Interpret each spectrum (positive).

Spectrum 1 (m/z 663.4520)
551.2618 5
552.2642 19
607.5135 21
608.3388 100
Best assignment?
Ion formula C42H64O4P+; adduct and structure open. A better scan would help confirm this. Much of the strong signal is not assigned to this ion. Elutes at 21.2 min.

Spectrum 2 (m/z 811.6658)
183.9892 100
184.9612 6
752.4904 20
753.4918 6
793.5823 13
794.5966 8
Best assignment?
Best ion formula, uncertain: C47H92N2O6P+. A better scan would help confirm this. Elutes at 22.2 min.

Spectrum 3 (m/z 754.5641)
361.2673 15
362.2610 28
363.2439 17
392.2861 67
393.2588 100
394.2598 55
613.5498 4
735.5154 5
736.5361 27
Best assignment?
Best ion formula, uncertain: C43H79NO7P+. The selected precursor is its M+2 isotope peak. Elutes at 22.0 min.

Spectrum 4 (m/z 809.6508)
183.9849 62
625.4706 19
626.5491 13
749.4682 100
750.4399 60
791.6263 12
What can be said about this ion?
Best ion formula, uncertain: C47H90N2O6P+. A better scan would help confirm this. Much of the strong signal is not assigned to this ion. Elutes at 21.3 min.

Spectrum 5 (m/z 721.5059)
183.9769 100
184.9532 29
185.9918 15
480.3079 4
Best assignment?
Best ion formula, uncertain: C38H73O12+. A better scan would help confirm this. Much of the strong signal is not assigned to this ion. Elutes at 21.3 min.

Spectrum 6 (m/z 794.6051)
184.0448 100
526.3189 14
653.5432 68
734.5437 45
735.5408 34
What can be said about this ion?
Best ion formula, uncertain: C46H85NO7P+. A better scan would help confirm this. Elutes at 21.7 min.

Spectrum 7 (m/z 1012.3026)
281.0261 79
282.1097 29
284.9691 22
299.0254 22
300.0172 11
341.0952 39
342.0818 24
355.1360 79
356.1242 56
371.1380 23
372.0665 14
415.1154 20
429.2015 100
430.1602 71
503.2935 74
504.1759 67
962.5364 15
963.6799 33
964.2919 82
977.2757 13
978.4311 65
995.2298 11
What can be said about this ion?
Likely siloxane background ion. A better scan would help confirm this. Elutes at 21.5 min.

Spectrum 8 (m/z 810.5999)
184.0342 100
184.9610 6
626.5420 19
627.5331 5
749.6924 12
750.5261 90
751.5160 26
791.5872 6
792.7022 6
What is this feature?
Best ion formula, uncertain: C46H85NO8P+. Elutes at 21.2 min.

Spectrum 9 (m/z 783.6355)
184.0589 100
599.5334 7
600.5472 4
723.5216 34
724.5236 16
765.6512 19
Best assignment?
Best ion formula, uncertain: C45H88N2O6P+. A better scan would help confirm this. Elutes at 20.8 min.

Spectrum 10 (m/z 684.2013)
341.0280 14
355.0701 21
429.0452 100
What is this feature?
Likely siloxane background ion. A better scan would help confirm this. Elutes at 21.6 min.

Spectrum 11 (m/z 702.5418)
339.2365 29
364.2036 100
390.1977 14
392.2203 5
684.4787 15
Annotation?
Best ion formula, uncertain: C39H77NO7P+. Likely class: Glycerophospholipids. A better scan would help confirm this. Elutes at 21.8 min.
Fragment ions: 392.2203: C18H35NO6P+; 364.2036: C20H31NO3P+

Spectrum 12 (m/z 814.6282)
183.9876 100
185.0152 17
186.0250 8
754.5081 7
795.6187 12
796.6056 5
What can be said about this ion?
Best ion formula, uncertain: C46H89NO8P+. A better scan would help confirm this. Elutes at 22.2 min.

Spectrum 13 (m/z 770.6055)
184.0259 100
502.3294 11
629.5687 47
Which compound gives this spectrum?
Ion formula C44H85NO7P+; adduct and structure open. A better scan would help confirm this. Elutes at 21.9 min.

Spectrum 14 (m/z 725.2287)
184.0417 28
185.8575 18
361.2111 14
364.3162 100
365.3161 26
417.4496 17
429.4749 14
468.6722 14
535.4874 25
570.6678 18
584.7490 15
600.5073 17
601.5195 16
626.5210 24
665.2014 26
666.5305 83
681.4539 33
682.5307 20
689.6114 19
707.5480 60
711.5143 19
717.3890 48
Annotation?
Best ion formula, uncertain: C33H41O18+. A better scan would help confirm this. Much of the strong signal is not assigned to this ion. Elutes at 21.6 min.

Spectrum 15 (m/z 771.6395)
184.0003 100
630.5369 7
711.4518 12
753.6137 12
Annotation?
A weak lead: SM 39:2;O2, C44H87N2O6P, [M+H]+. A better scan would help confirm this. Elutes at 21.6 min.
Fragment ions: 184.0003: C3H7NO6P+

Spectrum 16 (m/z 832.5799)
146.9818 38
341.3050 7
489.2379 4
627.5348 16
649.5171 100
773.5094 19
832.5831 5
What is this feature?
A weak lead: PC 38:4, C46H84NO8P, [M+Na]+. Elutes at 20.8 min.
Fragment ions: 832.5831: C46H84NNaO8P+ precursor; 773.5094: C43H75NaO8P+; 489.2379: C25H39NaO6P+; 341.3050: C21H41O3+; 146.9818: C2H5NaO4P+

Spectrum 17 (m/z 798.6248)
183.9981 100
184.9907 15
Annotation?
Best ion formula, uncertain: C46H87NO7P+. The selected precursor is its M+2 isotope peak. Elutes at 21.9 min.

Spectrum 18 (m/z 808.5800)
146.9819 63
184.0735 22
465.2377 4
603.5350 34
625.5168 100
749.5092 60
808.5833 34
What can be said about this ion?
Best ion formula, uncertain: C44H84NNaO8P+. Likely class: Glycerophospholipids. Elutes at 21.1 min.
Fragment ions: 808.5833: C44H84NNaO8P+ precursor; 749.5092: C41H75NaO8P+; 603.5350: C39H71O4+; 465.2377: C23H39NaO6P+; 146.9819: C2H5NaO4P+

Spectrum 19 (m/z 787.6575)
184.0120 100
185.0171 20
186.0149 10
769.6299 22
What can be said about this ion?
Best ion formula, uncertain: C45H90N2O6P+. The selected precursor is its M+2 isotope peak. Elutes at 22.1 min.

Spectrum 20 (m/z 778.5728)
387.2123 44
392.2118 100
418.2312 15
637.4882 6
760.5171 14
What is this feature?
Ion formula C45H81NO7P+; adduct and structure open. Likely class: Glycerophospholipids. A better scan would help confirm this. Elutes at 22.0 min.
Fragment ions: 392.2118: C22H33O4P+•

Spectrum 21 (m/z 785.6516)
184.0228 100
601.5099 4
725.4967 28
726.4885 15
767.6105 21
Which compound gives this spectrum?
Best ion formula, uncertain: C45H90N2O6P+. Elutes at 22.0 min.

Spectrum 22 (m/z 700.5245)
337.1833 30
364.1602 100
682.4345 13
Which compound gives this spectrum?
Best ion formula, uncertain: C39H75NO7P+. A better scan would help confirm this. Elutes at 20.5 min.

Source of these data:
Species: Homo sapiens
Instrument: LTQ Velos ETD
Sample: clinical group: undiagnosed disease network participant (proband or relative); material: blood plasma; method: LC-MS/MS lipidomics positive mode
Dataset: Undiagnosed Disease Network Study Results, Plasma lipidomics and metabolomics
